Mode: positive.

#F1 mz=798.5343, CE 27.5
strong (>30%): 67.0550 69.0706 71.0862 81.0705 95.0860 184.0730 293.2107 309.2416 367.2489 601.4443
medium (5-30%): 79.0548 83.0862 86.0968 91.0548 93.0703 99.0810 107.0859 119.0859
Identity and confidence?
Small ions: 119.0859 C9H11+, 107.0859 C8H11+, 99.0810 C6H11O+, 95.0860 C7H11+, 93.0703 C7H9+, 91.0548 C7H7+, 86.0968 C5H12N+, 83.0862 C6H11+, 81.0705 C6H9+, 79.0548 C6H7+, 71.0862 C5H11+. Commonly read as 91.0548 (benzyl or tropylium), though other structures fit.

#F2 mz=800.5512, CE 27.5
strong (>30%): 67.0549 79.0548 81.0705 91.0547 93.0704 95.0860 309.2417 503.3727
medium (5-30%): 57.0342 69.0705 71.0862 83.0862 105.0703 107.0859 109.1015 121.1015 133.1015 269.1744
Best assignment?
Small ions: 133.1015 C10H13+, 121.1015 C9H13+, 109.1015 C8H13+, 107.0859 C8H11+, 105.0703 C8H9+, 95.0860 C7H11+, 93.0704 C7H9+, 91.0547 C7H7+, 83.0862 C6H11+, 81.0705 C6H9+, 79.0548 C6H7+, 71.0862 C5H11+, 69.0705 C5H9+, 67.0549 C5H7+. Commonly read as 91.0547 (benzyl or tropylium), though other structures fit.

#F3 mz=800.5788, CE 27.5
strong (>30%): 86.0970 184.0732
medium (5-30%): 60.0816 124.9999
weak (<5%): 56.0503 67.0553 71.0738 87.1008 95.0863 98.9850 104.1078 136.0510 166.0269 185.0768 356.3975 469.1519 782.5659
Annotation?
Best ion formula, uncertain: C44H83NO9P+.
Annotated peaks: 60.0816 C3H10N+; 86.0970 C5H12N+; 124.9999 C2H6O4P+; 184.0732 C5H15NO4P+

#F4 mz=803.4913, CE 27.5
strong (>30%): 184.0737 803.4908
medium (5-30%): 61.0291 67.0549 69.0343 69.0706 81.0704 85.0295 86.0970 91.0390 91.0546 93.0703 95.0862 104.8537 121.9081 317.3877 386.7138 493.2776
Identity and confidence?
Small ions: 95.0862 C7H11+, 93.0703 C7H9+, 91.0546 C7H7+, 91.0390 C3H7O3+, 86.0970 C5H12N+, 81.0704 C6H9+, 67.0549 C5H7+. Commonly read as 91.0546 (benzyl or tropylium), though other structures fit.

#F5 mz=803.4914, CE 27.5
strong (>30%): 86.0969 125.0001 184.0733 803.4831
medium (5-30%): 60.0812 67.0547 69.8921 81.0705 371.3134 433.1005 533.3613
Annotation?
Small ions: 86.0969 C5H12N+, 81.0705 C6H9+, 67.0547 C5H7+, 60.0812 C3H10N+.

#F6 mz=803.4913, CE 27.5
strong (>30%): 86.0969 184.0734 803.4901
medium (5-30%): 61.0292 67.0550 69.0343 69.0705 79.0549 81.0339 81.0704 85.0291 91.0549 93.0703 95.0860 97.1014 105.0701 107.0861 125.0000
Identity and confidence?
Small ions: 107.0861 C8H11+, 105.0701 C8H9+, 97.1014 C7H13+, 95.0860 C7H11+, 93.0703 C7H9+, 91.0549 C7H7+, 86.0969 C5H12N+, 85.0291 C4H5O2+, 81.0704 C6H9+, 81.0339 C5H5O+, 79.0549 C6H7+, 69.0705 C5H9+.

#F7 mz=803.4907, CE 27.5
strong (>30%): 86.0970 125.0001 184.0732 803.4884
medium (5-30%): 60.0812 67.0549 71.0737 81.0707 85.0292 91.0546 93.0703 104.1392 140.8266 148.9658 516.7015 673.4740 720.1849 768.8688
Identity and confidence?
Small ions: 93.0703 C7H9+, 91.0546 C7H7+, 86.0970 C5H12N+, 60.0812 C3H10N+.

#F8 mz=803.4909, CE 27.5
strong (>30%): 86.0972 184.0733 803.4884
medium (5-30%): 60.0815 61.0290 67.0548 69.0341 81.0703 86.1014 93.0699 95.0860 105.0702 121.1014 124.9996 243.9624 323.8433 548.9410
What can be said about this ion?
Small ions: 121.1014 C9H13+, 105.0702 C8H9+, 95.0860 C7H11+, 93.0699 C7H9+, 81.0703 C6H9+, 69.0341 C4H5O+, 67.0548 C5H7+, 61.0290 C2H5O2+.

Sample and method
Study organism: Physcomitrium patens
Acquired on: Q Exactive
Project: Reference metabolome of Physcomitrium patens, several tissues, redundant spectra removed
